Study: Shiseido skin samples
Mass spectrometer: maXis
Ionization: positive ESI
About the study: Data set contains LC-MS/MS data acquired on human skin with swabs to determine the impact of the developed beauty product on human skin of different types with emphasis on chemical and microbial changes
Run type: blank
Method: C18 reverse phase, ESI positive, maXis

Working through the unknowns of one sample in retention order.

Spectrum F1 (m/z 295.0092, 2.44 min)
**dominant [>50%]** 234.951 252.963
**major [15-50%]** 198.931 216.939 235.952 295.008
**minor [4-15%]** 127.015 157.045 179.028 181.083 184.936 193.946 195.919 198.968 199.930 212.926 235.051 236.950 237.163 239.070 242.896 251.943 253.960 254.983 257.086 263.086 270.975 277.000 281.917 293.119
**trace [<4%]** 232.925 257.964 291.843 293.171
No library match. Ranked ion formulas (unconfirmed): C7H12NaO9S+ 0.10. Precursor loses H2O to 277.000, C3H6 to 252.963.

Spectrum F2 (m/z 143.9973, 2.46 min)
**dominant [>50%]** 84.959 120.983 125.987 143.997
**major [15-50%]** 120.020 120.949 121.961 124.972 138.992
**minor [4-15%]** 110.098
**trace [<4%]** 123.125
Reads as inorganic or metal-containing ion. Estimated probability 0.80.

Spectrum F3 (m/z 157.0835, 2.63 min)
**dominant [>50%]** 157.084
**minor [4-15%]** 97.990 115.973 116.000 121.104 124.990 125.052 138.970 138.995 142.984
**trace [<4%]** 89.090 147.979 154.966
Tentative composition C6H14NaO3+. This scan alone may not settle the call.
